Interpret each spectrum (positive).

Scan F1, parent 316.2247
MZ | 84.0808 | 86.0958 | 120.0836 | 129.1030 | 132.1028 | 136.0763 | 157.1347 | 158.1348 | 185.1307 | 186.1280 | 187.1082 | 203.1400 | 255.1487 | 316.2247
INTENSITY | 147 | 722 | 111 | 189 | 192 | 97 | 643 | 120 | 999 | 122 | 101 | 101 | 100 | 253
annotation | C5H10N+ | C5H12N+ | - | C6H13N2O+ | C6H14NO2+ | C8H10NO+ | C8H17N2O+ | - | - | C13H16N+ | C8H15N2O3+ | C9H19N2O3+ | C13H21NO4+• | C15H30N3O4+ (precursor)
ID: C15H30N3O4+; most likely C15H29N3O4 as [M+H]+. No structure assigned. Retention 2.6 min.

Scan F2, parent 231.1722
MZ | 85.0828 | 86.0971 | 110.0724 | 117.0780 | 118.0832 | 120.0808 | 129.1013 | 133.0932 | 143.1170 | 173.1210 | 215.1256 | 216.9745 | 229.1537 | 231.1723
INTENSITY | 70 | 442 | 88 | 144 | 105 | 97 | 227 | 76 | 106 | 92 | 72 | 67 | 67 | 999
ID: Tentative composition C11H23N2O3+. This scan alone may not settle the call. Retention 2.6 min.

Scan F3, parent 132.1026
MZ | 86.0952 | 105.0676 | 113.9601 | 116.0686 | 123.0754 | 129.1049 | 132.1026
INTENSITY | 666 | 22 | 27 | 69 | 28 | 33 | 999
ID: Composition C6H14NO2+; not identified further. This scan alone may not settle the call. Retention 2.6 min.

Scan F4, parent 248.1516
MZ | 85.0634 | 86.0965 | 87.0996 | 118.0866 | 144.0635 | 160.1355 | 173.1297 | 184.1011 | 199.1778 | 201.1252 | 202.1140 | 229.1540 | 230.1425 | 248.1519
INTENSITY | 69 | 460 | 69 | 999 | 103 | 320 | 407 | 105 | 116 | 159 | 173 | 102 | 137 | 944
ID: Tentative composition C11H22NO5+. This scan alone may not settle the call. Retention 2.6 min.

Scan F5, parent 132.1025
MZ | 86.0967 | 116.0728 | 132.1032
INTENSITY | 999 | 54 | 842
annotation | C5H12N+ (CH2O2 lost) | - | C6H14NO2+ (precursor)
ID: C6H14NO2+; most likely C6H13NO2 as [M+H]+. No structure assigned. Likely class: Carboxylic acids and derivatives. This scan alone may not settle the call. Retention 2.6 min.
Chance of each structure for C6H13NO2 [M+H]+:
- 2-(propylamino)propanoic acid, CCCNC(C)C(=O)O, p=0.09
- Leucine, CC(C)CC(N)C(=O)O, p=0.08
- none of these, p=0.83

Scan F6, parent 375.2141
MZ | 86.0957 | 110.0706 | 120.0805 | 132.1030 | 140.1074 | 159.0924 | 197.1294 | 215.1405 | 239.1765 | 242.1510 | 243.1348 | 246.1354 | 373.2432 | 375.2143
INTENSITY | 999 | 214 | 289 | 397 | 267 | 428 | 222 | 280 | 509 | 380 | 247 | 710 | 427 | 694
annotation | C5H12N+ | - | C8H10N+ | C6H14NO2+ | C8H14NO+ | C10H11N2+ | C10H17N2O2+ | C10H19N2O3+ | C13H23N2O2+ | - | C11H19N2O4+ | C11H20NO5+ | - | C17H31N2O7+ (precursor)
ID: Tentative composition C17H31N2O7+. This scan alone may not settle the call. Retention 2.6 min.

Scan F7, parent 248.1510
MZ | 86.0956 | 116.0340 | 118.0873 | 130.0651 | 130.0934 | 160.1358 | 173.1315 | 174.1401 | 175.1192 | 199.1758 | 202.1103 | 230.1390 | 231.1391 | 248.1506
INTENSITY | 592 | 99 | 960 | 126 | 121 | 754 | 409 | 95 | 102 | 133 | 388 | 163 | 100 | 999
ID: Tentative composition C11H22NO5+. This scan alone may not settle the call. Retention 2.6 min.

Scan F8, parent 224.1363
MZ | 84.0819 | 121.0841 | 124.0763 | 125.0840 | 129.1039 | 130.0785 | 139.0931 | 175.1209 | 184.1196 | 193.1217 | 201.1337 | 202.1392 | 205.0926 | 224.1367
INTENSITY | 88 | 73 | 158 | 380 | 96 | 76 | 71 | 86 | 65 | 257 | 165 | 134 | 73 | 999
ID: By mass alone: 84.0819 C5H10N+. Often a marker: 84.0819 (lysine or pipecolate immonium); isomers are possible. Retention 2.6 min.

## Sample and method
Organism: Mus musculus
Mass spectrometer: maXis
Preparation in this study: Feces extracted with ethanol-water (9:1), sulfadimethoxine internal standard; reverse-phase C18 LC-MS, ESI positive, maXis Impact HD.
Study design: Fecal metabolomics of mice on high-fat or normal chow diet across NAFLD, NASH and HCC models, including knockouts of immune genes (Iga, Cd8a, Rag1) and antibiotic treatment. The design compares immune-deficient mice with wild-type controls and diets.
Antibiotics: none
Time: 6 months
Treatment: high-fat diet
Extract: ethanol-water (9:1)
Health: NASH, obesity, CD8KO
Genotype: Cd8a knockout
Material: feces
Method: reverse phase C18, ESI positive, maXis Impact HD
Strain: C57Bl/6
Data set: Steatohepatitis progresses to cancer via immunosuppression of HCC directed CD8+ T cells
